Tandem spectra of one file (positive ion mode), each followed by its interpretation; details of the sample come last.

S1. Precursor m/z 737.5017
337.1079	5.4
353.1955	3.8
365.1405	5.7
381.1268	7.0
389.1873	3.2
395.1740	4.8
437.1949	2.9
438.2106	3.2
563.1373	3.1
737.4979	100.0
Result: Best ion formula, uncertain: C36H74NaO13+. This ion alone may not settle the call. Elutes at 6.1 min.

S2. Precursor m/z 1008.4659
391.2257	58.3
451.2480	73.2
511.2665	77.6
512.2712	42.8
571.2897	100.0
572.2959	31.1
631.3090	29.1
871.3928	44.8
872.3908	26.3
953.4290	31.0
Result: Best ion formula, uncertain: C46H74NO23+. This ion alone may not settle the call. Elutes at 6.2 min.
Fragment ions: m/z 872.3908 C41H62NO19+ (loss of C5H12O4) | m/z 871.3928 C42H63O19+ (loss of C4H11NO4) | m/z 631.3090 C34H47O11+ | m/z 571.2897 C32H43O9+ | m/z 512.2712 C22H42NO12+ | m/z 511.2665 C30H39O7+ | m/z 451.2480 C28H35O5+ | m/z 391.2257 C26H31O3+

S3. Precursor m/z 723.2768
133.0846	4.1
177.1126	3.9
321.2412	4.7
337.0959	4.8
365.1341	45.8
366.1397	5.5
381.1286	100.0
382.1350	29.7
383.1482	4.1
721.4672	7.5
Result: Best ion formula, uncertain: C40H44NaO11+. This scan alone may not settle the call. Elutes at 6.2 min.
Fragment ions: m/z 383.1482 C22H23O6+ | m/z 382.1350 C29H18O+• | m/z 381.1286 C20H22NaO6+ | m/z 365.1341 C20H22NaO5+ | m/z 321.2412 C20H33O3+

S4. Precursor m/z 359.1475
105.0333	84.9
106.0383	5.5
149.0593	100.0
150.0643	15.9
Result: [M+H]+ of C20H22O6, probably Triethylene glycol dibenzoate, O=C(OCCOCCOCCOC(=O)c1ccccc1)c1ccccc1. Elutes at 6.4 min.
Fragment ions: m/z 149.0593 C9H9O2+ (piece *CCOC(=O)c1ccccc1) | m/z 105.0333 C7H5O+ benzoyl
Chance of each structure for C20H22O6 [M+H]+: 0.89 Triethylene glycol dibenzoate, O=C(OCCOCCOCCOC(=O)c1ccccc1)c1ccccc1 | 0.11 something else

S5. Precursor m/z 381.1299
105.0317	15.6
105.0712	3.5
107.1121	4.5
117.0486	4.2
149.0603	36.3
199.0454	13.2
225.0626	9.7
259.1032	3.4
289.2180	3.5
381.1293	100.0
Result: [M+Na]+ of C20H22O6, probably Triethylene glycol dibenzoate, O=C(OCCOCCOCCOC(=O)c1ccccc1)c1ccccc1. This scan alone may not settle the call. Elutes at 6.4 min.
Fragment ions: m/z 381.1293 C20H22NaO6+ (precursor) | m/z 149.0603 C9H9O2+ (piece *CCOC(=O)c1ccccc1) | m/z 105.0317 C5H6NaO+
Chance of each structure for C20H22O6 [M+Na]+: 0.77 Triethylene glycol dibenzoate, O=C(OCCOCCOCCOC(=O)c1ccccc1)c1ccccc1 | 0.23 something else

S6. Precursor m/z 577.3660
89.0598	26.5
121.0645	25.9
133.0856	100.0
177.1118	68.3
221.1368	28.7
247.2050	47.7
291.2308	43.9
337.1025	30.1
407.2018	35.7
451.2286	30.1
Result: By mass alone: 133.0856 C6H13O3+, 121.0645 C8H9O+, 89.0598 C4H9O2+. Commonly read as 133.0856 (polyethylene glycol unit), 89.0598 (polyethylene glycol unit), though other structures fit. No formula scored well. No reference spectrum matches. Elutes at 6.9 min.

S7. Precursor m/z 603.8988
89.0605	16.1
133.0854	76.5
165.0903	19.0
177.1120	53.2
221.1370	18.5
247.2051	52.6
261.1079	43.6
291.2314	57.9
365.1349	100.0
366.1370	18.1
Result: No formula scored well. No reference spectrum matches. Elutes at 7.0 min.

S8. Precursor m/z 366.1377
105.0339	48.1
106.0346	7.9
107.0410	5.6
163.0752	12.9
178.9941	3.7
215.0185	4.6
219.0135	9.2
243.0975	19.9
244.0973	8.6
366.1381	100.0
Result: Best ion formula, uncertain: C14H24NO10+. May be an in-source fragment. Elutes at 7.1 min.
Fragment ions: m/z 366.1381 C14H24NO10+ (precursor) | m/z 219.0135 C7H7O8+ (loss of C7H17NO2) | m/z 163.0752 C10H11O2+ | m/z 105.0339 C7H5O+

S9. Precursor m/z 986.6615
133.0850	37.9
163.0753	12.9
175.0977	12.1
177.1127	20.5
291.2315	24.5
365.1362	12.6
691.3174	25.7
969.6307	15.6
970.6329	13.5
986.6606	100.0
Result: Best ion formula, uncertain: C49H96NO18+. Elutes at 7.1 min.
Fragment ions: m/z 986.6606 C49H96NO18+ (precursor) | m/z 970.6329 C48H92NO18+ (loss of CH4) | m/z 969.6307 C49H93O18+ (loss of NH3) | m/z 365.1362 C22H21O5+ | m/z 291.2315 C19H31O2+ | m/z 175.0977 C11H13NO+• | m/z 163.0753 C10H11O2+ | m/z 133.0850 C6H13O3+

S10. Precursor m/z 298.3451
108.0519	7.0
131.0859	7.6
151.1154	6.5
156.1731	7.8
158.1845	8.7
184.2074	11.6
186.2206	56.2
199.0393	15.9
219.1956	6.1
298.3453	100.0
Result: Best ion formula, uncertain: C20H44N+. Elutes at 7.1 min.

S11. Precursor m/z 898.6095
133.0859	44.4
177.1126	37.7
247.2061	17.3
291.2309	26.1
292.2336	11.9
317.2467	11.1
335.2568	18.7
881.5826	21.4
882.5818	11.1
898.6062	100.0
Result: Best ion formula, uncertain: C45H88NO16+. This scan alone may not settle the call. Elutes at 7.2 min.
Fragment ions: m/z 898.6062 C45H88NO16+ (precursor) | m/z 881.5826 C45H85O16+ (loss of NH3) | m/z 335.2568 C21H35O3+ | m/z 317.2467 C21H33O2+ | m/z 291.2309 C19H31O2+ | m/z 247.2061 C17H27O+ | m/z 133.0859 C6H13O3+

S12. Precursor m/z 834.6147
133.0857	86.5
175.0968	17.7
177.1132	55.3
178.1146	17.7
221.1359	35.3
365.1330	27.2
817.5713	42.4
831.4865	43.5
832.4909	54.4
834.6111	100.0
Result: Best ion formula, uncertain: C41H88NO15+. This scan alone may not settle the call. Elutes at 7.2 min.

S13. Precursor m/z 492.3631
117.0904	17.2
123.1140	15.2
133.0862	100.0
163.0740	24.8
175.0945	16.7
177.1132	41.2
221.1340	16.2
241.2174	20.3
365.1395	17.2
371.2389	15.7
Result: By mass alone: 133.0862 C6H13O3+. Commonly read as 133.0862 (polyethylene glycol unit), though other structures fit. No formula scored well. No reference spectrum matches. Elutes at 7.2 min.

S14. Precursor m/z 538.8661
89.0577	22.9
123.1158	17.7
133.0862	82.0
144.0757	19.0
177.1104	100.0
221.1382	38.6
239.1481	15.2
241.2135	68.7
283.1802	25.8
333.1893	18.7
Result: By mass alone: 144.0757 C5H10N3O2+, 133.0862 C6H13O3+, 123.1158 C9H15+. Commonly read as 133.0862 (polyethylene glycol unit), though other structures fit. No formula scored well. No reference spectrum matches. Elutes at 7.3 min.

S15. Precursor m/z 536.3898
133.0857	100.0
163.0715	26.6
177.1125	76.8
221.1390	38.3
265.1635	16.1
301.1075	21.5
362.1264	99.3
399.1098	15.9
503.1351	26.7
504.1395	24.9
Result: By mass alone: 133.0857 C6H13O3+. Commonly read as 133.0857 (polyethylene glycol unit), though other structures fit. No formula scored well. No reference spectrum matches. Elutes at 7.3 min.

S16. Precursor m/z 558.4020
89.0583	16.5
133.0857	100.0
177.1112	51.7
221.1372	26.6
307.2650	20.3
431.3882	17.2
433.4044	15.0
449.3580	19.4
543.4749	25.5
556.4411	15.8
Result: By mass alone: 133.0857 C6H13O3+. Commonly read as 133.0857 (polyethylene glycol unit), though other structures fit. No formula scored well. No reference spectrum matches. Elutes at 7.3 min.

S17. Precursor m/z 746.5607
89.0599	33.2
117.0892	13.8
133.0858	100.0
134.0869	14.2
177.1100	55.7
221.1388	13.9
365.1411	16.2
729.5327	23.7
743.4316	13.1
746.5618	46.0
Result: Likely formula C37H76O13 ([M+NH4]+, ion C37H80NO13+). Likely class: Organooxygen compounds. Elutes at 7.3 min.
Fragment ions: m/z 746.5618 C37H80NO13+ (precursor) | m/z 729.5327 C37H77O13+ (loss of NH3) | m/z 221.1388 C10H21O5+ | m/z 133.0858 C6H13O3+ | m/z 89.0599 C4H9O2+
Chance of each structure for C37H76O13 [M+NH4]+: 0.31 CCCCCCCCCCCCCOCCOCCOCCOCCOCCOCCOCCOCCOCCOCCOCCOCCO | 0.04 CC(C)CCCCCCCCCCOCCOCCOCCOCCOCCOCCOCCOCCOCCOCCOCCOCCO | 0.65 something else

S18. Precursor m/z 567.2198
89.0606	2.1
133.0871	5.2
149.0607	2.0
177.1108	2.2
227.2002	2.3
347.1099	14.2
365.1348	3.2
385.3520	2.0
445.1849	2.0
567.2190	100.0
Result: Best ion formula, uncertain: C29H36NaO10+. This scan alone may not settle the call. Elutes at 7.3 min.
Fragment ions: m/z 567.2190 C29H36NaO10+ (precursor) | m/z 445.1849 C24H29O8+ (loss of C5H7NaO2) | m/z 365.1348 C20H22NaO5+ | m/z 227.2002 C14H27O2+ | m/z 177.1108 C8H17O4+

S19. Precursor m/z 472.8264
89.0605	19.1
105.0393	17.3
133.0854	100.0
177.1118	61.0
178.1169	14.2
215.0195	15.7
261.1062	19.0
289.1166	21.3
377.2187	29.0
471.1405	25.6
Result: No formula scored well. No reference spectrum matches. Elutes at 7.3 min.

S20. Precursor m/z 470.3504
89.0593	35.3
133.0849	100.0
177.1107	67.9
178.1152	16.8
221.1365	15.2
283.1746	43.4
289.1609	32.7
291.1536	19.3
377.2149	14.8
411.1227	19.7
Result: By mass alone: 89.0593 C4H9O2+. Commonly read as 89.0593 (polyethylene glycol unit), though other structures fit. No formula scored well. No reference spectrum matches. Elutes at 7.3 min.

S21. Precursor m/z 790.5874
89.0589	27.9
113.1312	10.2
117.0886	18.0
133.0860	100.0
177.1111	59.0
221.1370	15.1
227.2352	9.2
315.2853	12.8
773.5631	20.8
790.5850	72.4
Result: Best ion formula, uncertain: C39H84NO14+. Elutes at 7.3 min.
Fragment ions: m/z 790.5850 C39H84NO14+ (precursor) | m/z 773.5631 C39H81O14+ (loss of NH3) | m/z 227.2352 C15H31O+ | m/z 221.1370 C10H21O5+ | m/z 177.1111 C8H17O4+ | m/z 133.0860 C6H13O3+ | m/z 113.1312 C8H17+ | m/z 89.0589 C4H9O2+
Chance of each structure for C39H80O14 [M+NH4]+: 0.22 CCCCCCCCCCCCCOCCOCCOCCOCCOCCOCCOCCOCCOCCOCCOCCOCCOCCO | 0.04 CC(C)CCCCCCCCCCOCCOCCOCCOCCOCCOCCOCCOCCOCCOCCOCCOCCOCCO | 0.74 something else

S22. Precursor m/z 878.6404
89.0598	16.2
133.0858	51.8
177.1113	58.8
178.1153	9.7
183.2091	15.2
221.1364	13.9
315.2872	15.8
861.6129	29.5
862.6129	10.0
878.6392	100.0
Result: Likely formula C43H88O16 ([M+NH4]+, ion C43H92NO16+). Elutes at 7.3 min.
Fragment ions: m/z 878.6392 C43H92NO16+ (precursor) | m/z 861.6129 C43H89O16+ (loss of NH3) | m/z 315.2872 C19H39O3+ | m/z 177.1113 C8H17O4+ | m/z 133.0858 C6H13O3+ | m/z 89.0598 C4H9O2+
Chance of each structure for C43H88O16 [M+NH4]+: 0.42 CCCCCCCCCCCCCOCCOCCOCCOCCOCCOCCOCCOCCOCCOCCOCCOCCOCCOCCOCCO | 0.07 CC(C)CCCCCCCCCCOCCOCCOCCOCCOCCOCCOCCOCCOCCOCCOCCOCCOCCOCCOCCO | 0.51 something else

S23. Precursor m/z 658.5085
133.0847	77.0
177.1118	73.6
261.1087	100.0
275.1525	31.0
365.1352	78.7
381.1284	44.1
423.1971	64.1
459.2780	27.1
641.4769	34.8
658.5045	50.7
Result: Likely formula C33H68O11 ([M+NH4]+, ion C33H72NO11+). Elutes at 7.3 min.

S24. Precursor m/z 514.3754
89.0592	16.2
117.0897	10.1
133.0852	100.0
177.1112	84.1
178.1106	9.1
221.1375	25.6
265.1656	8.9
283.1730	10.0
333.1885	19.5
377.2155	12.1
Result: By mass alone: 89.0592 C4H9O2+. Commonly read as 89.0592 (polyethylene glycol unit), though other structures fit. No formula scored well. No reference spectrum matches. Elutes at 7.4 min.

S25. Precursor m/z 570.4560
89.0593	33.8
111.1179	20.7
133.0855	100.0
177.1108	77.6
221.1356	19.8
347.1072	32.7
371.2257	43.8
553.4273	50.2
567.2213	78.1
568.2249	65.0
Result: Likely formula C29H60O9 ([M+NH4]+, ion C29H64NO9+). This scan alone may not settle the call. Elutes at 7.4 min.
Fragment ions: m/z 553.4273 C29H61O9+ (loss of NH3) | m/z 371.2257 C16H35O9+ (loss of C13H29N) | m/z 177.1108 C8H17O4+ | m/z 133.0855 C6H13O3+ | m/z 89.0593 C4H9O2+
Chance of each structure for C29H60O9 [M+NH4]+: 0.11 CCCCCCCCCCCCCOCCOCCOCCOCCOCCOCCOCCOCCO | 0.89 something else

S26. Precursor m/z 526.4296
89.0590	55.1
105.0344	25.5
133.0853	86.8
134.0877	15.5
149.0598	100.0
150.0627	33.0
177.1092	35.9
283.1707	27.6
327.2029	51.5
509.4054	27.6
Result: Best ion formula, uncertain: C27H60NO8+. This scan alone may not settle the call. Elutes at 7.4 min.
Fragment ions: m/z 509.4054 C27H57O8+ (loss of NH3) | m/z 149.0598 C9H9O2+
Chance of each structure for C27H56O8 [M+NH4]+: 0.09 CCCCCCCCCCCCCOCCOCCOCCOCCOCCOCCOCCO | 0.05 CC(C)CCCCCCCCCCOCCOCCOCCOCCOCCOCCOCCO | 0.86 something else

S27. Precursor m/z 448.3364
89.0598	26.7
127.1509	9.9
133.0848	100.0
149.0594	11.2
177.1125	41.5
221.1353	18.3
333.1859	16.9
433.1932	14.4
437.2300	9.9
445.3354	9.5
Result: By mass alone: 89.0598 C4H9O2+. Commonly read as 89.0598 (polyethylene glycol unit), though other structures fit. No formula scored well. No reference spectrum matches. Elutes at 7.4 min.

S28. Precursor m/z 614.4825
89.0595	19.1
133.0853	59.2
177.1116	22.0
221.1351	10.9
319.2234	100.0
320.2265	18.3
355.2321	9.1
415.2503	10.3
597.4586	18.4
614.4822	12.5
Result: Likely formula C31H64O10 ([M+NH4]+, ion C31H68NO10+). Elutes at 7.5 min.

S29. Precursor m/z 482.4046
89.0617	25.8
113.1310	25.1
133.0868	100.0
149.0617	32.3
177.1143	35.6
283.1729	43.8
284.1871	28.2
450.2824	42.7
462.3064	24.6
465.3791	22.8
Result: Ion formula C25H56NO7+; adduct and structure open. This scan alone may not settle the call. Some main peaks are unassigned, so the spectrum may be mixed. Elutes at 7.5 min.

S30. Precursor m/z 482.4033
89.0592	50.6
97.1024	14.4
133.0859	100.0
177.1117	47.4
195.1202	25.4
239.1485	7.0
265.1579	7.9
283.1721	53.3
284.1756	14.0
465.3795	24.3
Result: Likely formula C25H52O7 ([M+NH4]+, ion C25H56NO7+). Likely class: Organooxygen compounds. This scan alone may not settle the call. Elutes at 7.5 min.
Fragment ions: m/z 465.3795 C25H53O7+ (loss of NH3) | m/z 239.1485 C10H23O6+
Chance of each structure for C25H52O7 [M+NH4]+: 0.16 CCCCCCCCCCCCCOCCOCCOCCOCCOCCOCCO | 0.12 CC(C)CCCCCCCCCCOCCOCCOCCOCCOCCOCCO | 0.72 something else

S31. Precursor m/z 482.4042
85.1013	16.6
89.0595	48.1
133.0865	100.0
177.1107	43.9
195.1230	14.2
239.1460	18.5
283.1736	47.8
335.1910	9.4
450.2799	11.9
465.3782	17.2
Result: Likely formula C25H52O7 ([M+NH4]+, ion C25H56NO7+). Likely class: Organooxygen compounds. This scan alone may not settle the call. Elutes at 7.6 min.
Fragment ions: m/z 465.3782 C25H53O7+ (loss of NH3) | m/z 283.1736 C12H27O7+ (loss of C13H29N) | m/z 195.1230 C8H19O5+ | m/z 85.1013 C6H13+
Chance of each structure for C25H52O7 [M+NH4]+: 0.16 CCCCCCCCCCCCCOCCOCCOCCOCCOCCOCCO | 0.12 CC(C)CCCCCCCCCCOCCOCCOCCOCCOCCOCCO | 0.72 something else

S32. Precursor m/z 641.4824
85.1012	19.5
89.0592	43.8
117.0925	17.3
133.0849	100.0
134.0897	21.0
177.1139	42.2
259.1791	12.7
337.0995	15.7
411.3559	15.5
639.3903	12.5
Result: Best ion formula, uncertain: C33H69O11+. This scan alone may not settle the call. Elutes at 7.6 min.

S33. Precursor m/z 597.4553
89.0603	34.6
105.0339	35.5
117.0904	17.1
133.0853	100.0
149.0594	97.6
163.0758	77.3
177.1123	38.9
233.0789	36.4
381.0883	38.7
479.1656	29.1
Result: Best ion formula, uncertain: C31H65O10+. This scan alone may not settle the call. Elutes at 7.6 min.
Fragment ions: m/z 177.1123 C8H17O4+ | m/z 163.0758 C10H11O2+ | m/z 149.0594 C9H9O2+ | m/z 133.0853 C6H13O3+ | m/z 117.0904 C6H13O2+ | m/z 105.0339 C7H5O+ | m/z 89.0603 C4H9O2+
Chance of each structure for C31H64O10 [M+H]+: 0.09 CCCCCCCCCCCCCOCCOCCOCCOCCOCCOCCOCCOCCOCCO | 0.03 CC(C)CCCCCCCCCCOCCOCCOCCOCCOCCOCCOCCOCCOCCO | 0.88 something else

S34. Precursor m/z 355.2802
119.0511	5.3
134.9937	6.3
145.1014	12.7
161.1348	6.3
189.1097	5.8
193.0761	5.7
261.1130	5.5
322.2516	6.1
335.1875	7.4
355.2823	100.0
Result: By mass alone: 145.1014 C11H13+. No formula scored well. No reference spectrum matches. Elutes at 7.6 min.

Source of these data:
Species: Homo sapiens
Instrument: maXis
Study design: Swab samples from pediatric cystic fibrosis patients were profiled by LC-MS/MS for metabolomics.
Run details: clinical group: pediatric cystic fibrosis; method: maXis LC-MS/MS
Dataset: Pediatric CF samples
